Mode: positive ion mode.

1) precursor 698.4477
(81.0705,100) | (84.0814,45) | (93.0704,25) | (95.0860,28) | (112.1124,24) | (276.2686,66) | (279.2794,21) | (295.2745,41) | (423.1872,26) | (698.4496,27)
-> By mass alone: 112.1124 C7H14N+, 95.0860 C7H11+, 93.0704 C7H9+, 84.0814 C5H10N+, 81.0705 C6H9+. Eluted at 7.7 min.

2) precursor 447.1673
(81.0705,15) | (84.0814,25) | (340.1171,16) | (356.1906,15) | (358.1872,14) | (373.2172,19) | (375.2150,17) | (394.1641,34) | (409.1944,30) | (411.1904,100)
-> By mass alone: 84.0814 C5H10N+, 81.0705 C6H9+. Eluted at 7.8 min.

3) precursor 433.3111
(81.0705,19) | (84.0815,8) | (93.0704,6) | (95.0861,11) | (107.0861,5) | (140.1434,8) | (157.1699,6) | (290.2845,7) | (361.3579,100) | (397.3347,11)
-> Losses from the precursor: HCl to 397.3347. By mass alone: 157.1699 C9H21N2+, 140.1434 C9H18N+, 107.0861 C8H11+, 95.0861 C7H11+, 93.0704 C7H9+, 84.0815 C5H10N+, 81.0705 C6H9+. Eluted at 8.1 min.

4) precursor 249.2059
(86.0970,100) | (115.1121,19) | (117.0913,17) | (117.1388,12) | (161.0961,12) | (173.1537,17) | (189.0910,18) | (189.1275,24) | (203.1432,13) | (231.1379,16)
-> By mass alone: 117.1388 C6H17N2+, 117.0913 C6H13O2+, 115.1121 C7H15O+, 86.0970 C5H12N+. Eluted at 8.1 min.

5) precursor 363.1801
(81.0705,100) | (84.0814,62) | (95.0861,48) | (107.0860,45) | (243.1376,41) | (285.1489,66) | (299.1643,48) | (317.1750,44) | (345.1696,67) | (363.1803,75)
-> Losses from the precursor: CH2O2 to 317.1750, CH2O2 + H2O to 299.1643. By mass alone: 107.0860 C8H11+, 95.0861 C7H11+, 84.0814 C5H10N+, 81.0705 C6H9+. Eluted at 7.8 min.

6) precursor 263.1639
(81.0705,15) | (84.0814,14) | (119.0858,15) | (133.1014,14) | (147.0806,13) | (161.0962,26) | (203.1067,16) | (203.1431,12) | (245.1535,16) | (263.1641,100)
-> Losses from the precursor: H2O to 245.1535, C2H4O2 to 203.1431. By mass alone: 133.1014 C10H13+, 119.0858 C9H11+, 84.0814 C5H10N+, 81.0705 C6H9+. Eluted at 7.8 min.

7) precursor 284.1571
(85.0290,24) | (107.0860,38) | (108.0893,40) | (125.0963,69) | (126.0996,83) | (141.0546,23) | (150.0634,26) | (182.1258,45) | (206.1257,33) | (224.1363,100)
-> Ion formula probably C15H23O5+. The selected precursor is its M+1 isotope peak. Eluted at 7.9 min.

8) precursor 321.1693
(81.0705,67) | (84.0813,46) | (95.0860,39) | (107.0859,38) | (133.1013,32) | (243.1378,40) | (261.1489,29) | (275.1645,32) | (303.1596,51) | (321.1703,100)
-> Losses from the precursor: H2O to 303.1596, CH2O2 to 275.1645, C2H4O2 to 261.1489. By mass alone: 133.1013 C10H13+, 107.0859 C8H11+, 95.0860 C7H11+, 84.0813 C5H10N+, 81.0705 C6H9+. Eluted at 8.1 min.

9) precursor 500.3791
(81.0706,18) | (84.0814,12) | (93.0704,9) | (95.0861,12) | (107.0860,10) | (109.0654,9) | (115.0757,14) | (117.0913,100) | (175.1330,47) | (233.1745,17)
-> [M+NH4]+ of C24H50O9; probably PPG (8), CC(O)COC(C)COC(C)COC(C)COC(C)COC(C)COC(C)COC(C)CO or a near isomer. Estimated probability 0.81. Eluted at 7.8 min.
Possible structures for C24H50O9 [M+NH4]+ (probability): PPG (8), CC(O)COC(C)COC(C)COC(C)COC(C)COC(C)COC(C)COC(C)CO: 0.21 | other: 0.79
Peak assignments: 81.0706 C6H9+ | 93.0704 C7H9+ | 95.0861 C7H11+ | 107.0860 C8H11+ | 109.0654 C7H9O+ | 115.0757 C6H11O2+ | 117.0913 C6H13O2+ | 175.1330 C9H19O3+ | 233.1745 C12H25O4+

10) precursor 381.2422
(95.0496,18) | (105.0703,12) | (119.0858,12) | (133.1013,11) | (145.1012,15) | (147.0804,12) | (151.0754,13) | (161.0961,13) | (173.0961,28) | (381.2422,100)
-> By mass alone: 145.1012 C11H13+, 133.1013 C10H13+, 119.0858 C9H11+, 105.0703 C8H9+, 95.0496 C6H7O+. Eluted at 8.1 min.

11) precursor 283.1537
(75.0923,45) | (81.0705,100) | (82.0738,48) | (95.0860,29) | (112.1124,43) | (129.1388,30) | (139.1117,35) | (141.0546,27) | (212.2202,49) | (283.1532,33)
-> C15H23O5+; most likely C15H22O5 as [M+H]+. No structure assigned. Eluted at 7.7 min.

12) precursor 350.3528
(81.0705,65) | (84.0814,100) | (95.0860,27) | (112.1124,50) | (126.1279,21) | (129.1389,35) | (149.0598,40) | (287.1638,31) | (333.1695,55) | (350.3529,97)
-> Tentatively CC(C)=CCCC(C)=CCCC(C)=CCNCCCNCCCCN or a related isomer (C22H43N3, [M+H]+). Estimated probability 0.50. Eluted at 8.0 min.
Peak assignments: 81.0705 C6H9+ | 84.0814 C5H10N+ | 95.0860 C7H11+ | 112.1124 C7H14N+ | 126.1279 C8H16N+ | 129.1389 C7H17N2+ | 350.3529 precursor

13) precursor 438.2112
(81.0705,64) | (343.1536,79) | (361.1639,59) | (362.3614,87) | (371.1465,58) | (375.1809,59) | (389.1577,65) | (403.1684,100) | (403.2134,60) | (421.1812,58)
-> The ion is C22H32NO8+. Estimated probability 1.00. Eluted at 8.1 min.
Peak assignments: 81.0705 C6H9+ | 343.1536 C20H23O5+ | 375.1809 C21H27O6+

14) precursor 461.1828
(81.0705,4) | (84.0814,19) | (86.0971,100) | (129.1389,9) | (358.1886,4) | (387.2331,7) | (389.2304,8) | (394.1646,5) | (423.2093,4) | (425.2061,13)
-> By mass alone: 129.1389 C7H17N2+, 86.0971 C5H12N+, 84.0814 C5H10N+. Eluted at 7.9 min.

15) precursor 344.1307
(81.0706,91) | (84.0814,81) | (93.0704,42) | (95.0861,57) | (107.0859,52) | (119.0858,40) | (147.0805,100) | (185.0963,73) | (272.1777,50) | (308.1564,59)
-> Candidate ion formulas, none certain: C19H22NO3S+ (74% of fragment height). If right, neutral C19H21NO3S, [M+H]+. If C19H22NO3S+: peaks explained: 185.0963 C13H13O+, 147.0805 C10H11O+, 119.0858 C9H11+, 107.0859 C8H11+, 95.0861 C7H11+, 93.0704 C7H9+, 84.0814 C5H10N+, 81.0706 C6H9+. Eluted at 8.2 min.

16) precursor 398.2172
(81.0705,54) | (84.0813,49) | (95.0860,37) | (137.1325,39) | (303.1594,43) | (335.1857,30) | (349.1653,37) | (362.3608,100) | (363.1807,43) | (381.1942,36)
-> The ion is C20H32NO7+. Estimated probability 1.00. Eluted at 8.1 min.
Peak assignments: 81.0705 C6H9+ | 95.0860 C7H11+ | 137.1325 C10H17+ | 303.1594 C18H23O4+ | 335.1857 C19H27O5+ | 349.1653 C19H25O6+ | 363.1807 C20H27O6+

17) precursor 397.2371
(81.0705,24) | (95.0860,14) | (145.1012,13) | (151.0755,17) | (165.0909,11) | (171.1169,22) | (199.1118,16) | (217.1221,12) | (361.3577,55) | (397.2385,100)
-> By mass alone: 171.1169 C13H15+, 145.1012 C11H13+, 95.0860 C7H11+, 81.0705 C6H9+. Eluted at 8.0 min.

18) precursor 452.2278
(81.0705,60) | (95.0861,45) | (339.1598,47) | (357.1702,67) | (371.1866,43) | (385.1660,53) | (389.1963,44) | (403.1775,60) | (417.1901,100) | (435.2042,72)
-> The ion is C23H34NO8+. Estimated probability 0.99. Eluted at 8.0 min.
Peak assignments: 81.0705 C6H9+ | 95.0861 C7H11+ | 339.1598 C21H23O4+ | 357.1702 C21H25O5+ | 371.1866 C22H27O5+ | 385.1660 C22H25O6+ | 389.1963 C22H29O6+ | 403.1775 C22H27O7+ | 435.2042 C23H31O8+

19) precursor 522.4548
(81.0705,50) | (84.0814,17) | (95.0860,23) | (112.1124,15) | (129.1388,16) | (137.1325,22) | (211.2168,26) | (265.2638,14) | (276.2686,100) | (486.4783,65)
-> By mass alone: 137.1325 C10H17+, 129.1388 C7H17N2+, 112.1124 C7H14N+, 95.0860 C7H11+, 84.0814 C5H10N+, 81.0705 C6H9+. Eluted at 7.8 min.

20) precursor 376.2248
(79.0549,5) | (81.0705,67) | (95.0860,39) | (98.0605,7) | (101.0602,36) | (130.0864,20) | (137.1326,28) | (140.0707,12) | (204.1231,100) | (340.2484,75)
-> Losses from the precursor: HCl to 340.2484. By mass alone: 137.1326 C10H17+, 130.0864 C6H12NO2+, 101.0602 C5H9O2+, 98.0605 C5H8NO+, 95.0860 C7H11+, 81.0705 C6H9+, 79.0549 C6H7+. Eluted at 7.9 min.

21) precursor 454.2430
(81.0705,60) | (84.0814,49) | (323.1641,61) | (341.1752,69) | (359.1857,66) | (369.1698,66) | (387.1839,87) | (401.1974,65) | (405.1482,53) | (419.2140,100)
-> The ion is C23H36NO8+. Estimated probability 1.00. Eluted at 7.9 min.
Peak assignments: 81.0705 C6H9+ | 323.1641 C21H23O3+ | 341.1752 C21H25O4+ | 359.1857 C21H27O5+ | 369.1698 C22H25O5+ | 401.1974 C23H29O6+

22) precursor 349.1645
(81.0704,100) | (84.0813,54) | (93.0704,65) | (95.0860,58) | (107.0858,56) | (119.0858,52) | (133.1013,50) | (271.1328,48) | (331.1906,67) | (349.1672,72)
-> By mass alone: 133.1013 C10H13+, 119.0858 C9H11+, 107.0858 C8H11+, 95.0860 C7H11+, 93.0704 C7H9+, 84.0813 C5H10N+, 81.0704 C6H9+. Eluted at 8.1 min.

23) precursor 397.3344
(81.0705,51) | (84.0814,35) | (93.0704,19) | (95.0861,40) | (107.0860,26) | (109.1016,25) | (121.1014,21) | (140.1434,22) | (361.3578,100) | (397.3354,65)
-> By mass alone: 140.1434 C9H18N+, 121.1014 C9H13+, 109.1016 C8H13+, 107.0860 C8H11+, 95.0861 C7H11+, 93.0704 C7H9+, 84.0814 C5H10N+, 81.0705 C6H9+. Eluted at 8.1 min.

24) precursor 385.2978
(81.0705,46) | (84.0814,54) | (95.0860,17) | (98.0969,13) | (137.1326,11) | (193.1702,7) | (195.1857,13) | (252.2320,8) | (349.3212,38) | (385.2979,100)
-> Losses from the precursor: HCl to 349.3212. By mass alone: 137.1326 C10H17+, 98.0969 C6H12N+, 95.0860 C7H11+, 84.0814 C5H10N+, 81.0705 C6H9+. Eluted at 7.8 min.

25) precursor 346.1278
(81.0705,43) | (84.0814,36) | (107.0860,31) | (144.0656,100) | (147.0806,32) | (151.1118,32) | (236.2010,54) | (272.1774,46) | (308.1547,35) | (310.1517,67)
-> Losses from the precursor: HCl to 310.1517. By mass alone: 144.0656 C6H10NO3+, 107.0860 C8H11+, 84.0814 C5H10N+, 81.0705 C6H9+. Eluted at 8.2 min.

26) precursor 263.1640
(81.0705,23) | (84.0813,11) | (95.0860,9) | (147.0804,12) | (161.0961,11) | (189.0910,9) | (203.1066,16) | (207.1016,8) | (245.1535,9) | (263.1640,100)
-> Losses from the precursor: H2O to 245.1535, C4H8 to 207.1016. By mass alone: 95.0860 C7H11+, 84.0813 C5H10N+, 81.0705 C6H9+. Eluted at 8.2 min.

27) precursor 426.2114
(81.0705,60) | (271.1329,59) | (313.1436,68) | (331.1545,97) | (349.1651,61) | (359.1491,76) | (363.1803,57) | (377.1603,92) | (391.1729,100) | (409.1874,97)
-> The ion is C21H32NO8+. Estimated probability 1.00. Eluted at 7.9 min.
Peak assignments: 81.0705 C6H9+ | 313.1436 C19H21O4+ | 331.1545 C19H23O5+ | 349.1651 C19H25O6+ | 359.1491 C20H23O6+ | 363.1803 C20H27O6+ | 377.1603 C20H25O7+ | 409.1874 C21H29O8+

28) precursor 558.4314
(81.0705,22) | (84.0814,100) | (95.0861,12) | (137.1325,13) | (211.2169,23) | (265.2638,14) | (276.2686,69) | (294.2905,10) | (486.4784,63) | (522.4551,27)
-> Losses from the precursor: HCl to 522.4551. By mass alone: 137.1325 C10H17+, 95.0861 C7H11+, 84.0814 C5H10N+, 81.0705 C6H9+. Eluted at 8.2 min.

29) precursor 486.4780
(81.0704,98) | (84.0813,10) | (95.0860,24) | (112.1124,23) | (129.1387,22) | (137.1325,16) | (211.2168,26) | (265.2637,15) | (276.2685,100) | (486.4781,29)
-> C32H60N3+; most likely C32H59N3 as [M+H]+. No structure assigned. Estimated probability 0.79. Eluted at 7.8 min.
Possible structures for C32H59N3 [M+H]+ (probability): CC(C)=CCCC(C)=CCCC(C)=CCNCCCCNCCCNCC=C(C)CCC=C(C)C (in silico): 0.07 | CC(C)=CCCC(C)=CCCC(C)=CCNCCCCN(CC=C(C)CCC=C(C)C)CCCN (in silico): 0.03 | other: 0.90
Peak assignments: 81.0704 C6H9+ | 84.0813 C5H10N+ | 95.0860 C7H11+ | 112.1124 C7H14N+ | 129.1387 C7H17N2+ | 137.1325 C10H17+ | 211.2168 C13H27N2+ | 265.2637 C17H33N2+ | 276.2685 C19H34N+ | 486.4781 precursor

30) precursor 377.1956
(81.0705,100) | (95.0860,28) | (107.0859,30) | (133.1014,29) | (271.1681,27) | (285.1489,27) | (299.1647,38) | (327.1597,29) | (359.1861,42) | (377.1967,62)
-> Losses from the precursor: H2O to 359.1861. By mass alone: 133.1014 C10H13+, 107.0859 C8H11+, 95.0860 C7H11+, 81.0705 C6H9+. Eluted at 8.1 min.

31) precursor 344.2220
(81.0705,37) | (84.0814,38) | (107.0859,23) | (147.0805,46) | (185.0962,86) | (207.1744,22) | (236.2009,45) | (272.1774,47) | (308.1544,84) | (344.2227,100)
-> The ion is C21H30NO3+. This scan alone may not settle the call. Estimated probability 0.96. Eluted at 8.2 min.
Peak assignments: 81.0705 C6H9+ | 84.0814 C5H10N+ | 107.0859 C8H11+ | 147.0805 C10H11O+ | 185.0962 C13H13O+ | 207.1744 C14H23O+ | 236.2009 C15H26NO+ | 272.1774 C18H24O2+• | 344.2227 precursor

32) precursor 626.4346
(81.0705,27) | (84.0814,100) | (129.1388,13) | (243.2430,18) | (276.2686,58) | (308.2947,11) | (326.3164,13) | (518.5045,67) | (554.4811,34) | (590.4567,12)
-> By mass alone: 129.1388 C7H17N2+, 84.0814 C5H10N+, 81.0705 C6H9+. Eluted at 7.7 min.

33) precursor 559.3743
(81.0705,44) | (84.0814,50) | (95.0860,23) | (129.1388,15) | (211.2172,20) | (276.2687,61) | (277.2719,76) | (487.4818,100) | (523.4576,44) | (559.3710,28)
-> Ion formula probably C32H51N2O6+. This scan alone may not settle the call. Eluted at 8.0 min.

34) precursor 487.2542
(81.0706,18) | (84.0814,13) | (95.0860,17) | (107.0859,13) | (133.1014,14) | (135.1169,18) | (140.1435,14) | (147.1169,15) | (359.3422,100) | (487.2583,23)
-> By mass alone: 147.1169 C11H15+, 140.1435 C9H18N+, 135.1169 C10H15+, 133.1014 C10H13+, 107.0859 C8H11+, 95.0860 C7H11+, 84.0814 C5H10N+, 81.0706 C6H9+. Eluted at 8.1 min.

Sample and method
Source given for the study: environmental samples
Instrument: Q Exactive
Preparation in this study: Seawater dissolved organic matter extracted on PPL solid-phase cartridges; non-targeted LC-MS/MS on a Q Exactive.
Material: seawater dissolved organic matter, PPL extract
Setting: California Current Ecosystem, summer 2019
Extract: PPL solid-phase extraction
Project: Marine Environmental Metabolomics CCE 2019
